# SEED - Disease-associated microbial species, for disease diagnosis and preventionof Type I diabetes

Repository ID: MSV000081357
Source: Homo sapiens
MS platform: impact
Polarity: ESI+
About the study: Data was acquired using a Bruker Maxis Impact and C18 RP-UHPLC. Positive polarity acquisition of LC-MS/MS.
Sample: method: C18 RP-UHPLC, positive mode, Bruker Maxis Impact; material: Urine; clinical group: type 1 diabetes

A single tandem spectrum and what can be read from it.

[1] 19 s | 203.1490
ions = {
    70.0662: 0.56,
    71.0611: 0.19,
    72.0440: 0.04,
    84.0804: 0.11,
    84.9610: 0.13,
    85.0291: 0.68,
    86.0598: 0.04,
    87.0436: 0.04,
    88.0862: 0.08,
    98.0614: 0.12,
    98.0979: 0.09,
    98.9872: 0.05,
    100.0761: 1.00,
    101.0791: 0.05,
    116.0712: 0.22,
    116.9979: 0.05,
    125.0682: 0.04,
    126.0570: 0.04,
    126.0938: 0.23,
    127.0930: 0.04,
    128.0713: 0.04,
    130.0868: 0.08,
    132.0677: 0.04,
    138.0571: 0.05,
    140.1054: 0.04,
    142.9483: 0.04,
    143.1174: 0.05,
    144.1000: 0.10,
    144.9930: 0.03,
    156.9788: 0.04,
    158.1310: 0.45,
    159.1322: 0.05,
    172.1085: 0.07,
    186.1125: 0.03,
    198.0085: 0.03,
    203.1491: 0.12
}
[M+H]+ of C8H18N4O2; best candidate, uncertain: Symmetric dimethylarginine, CN=C(NC)NCCCC(N)C(=O)O. Likely class: Carboxylic acids and derivatives. A better scan would help confirm this.
Assigned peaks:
  m/z 70.0662 C4H8N+ (C4H11N3O2 lost)
  m/z 71.0611 C3H7N2+ (C5H12N2O2 lost)
  m/z 72.0440 C3H6NO+ (C5H13N3O lost)
  m/z 84.0804 C5H10N+ (C3H9N3O2 lost)
  m/z 85.0291 C4H5O2+ (C4H14N4 lost)
  m/z 86.0598 C4H8NO+ (C4H11N3O lost)
  m/z 88.0862 C3H10N3+ (C5H9NO2 lost)
  m/z 98.0614 C5H8NO+ (C3H11N3O lost)
  m/z 98.0979 C6H12N+ (C2H7N3O2 lost)
  m/z 100.0761 C5H10NO+ (C3H9N3O lost)
  m/z 116.0712 C5H10NO2+ (C3H9N3 lost)
  m/z 126.0938 C7H12NO+ (CH7N3O lost)
  m/z 130.0868 C6H12NO2+ (C2H7N3 lost)
  m/z 143.1174 C7H15N2O+ (CH4N2O lost)
  m/z 158.1310 C7H16N3O+ (CH3NO lost)
  m/z 172.1085 C7H14N3O2+ (CH5N lost)
Ranked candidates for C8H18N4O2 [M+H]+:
  Symmetric dimethylarginine, CN=C(NC)NCCCC(N)C(=O)O: 0.68
  other: 0.32
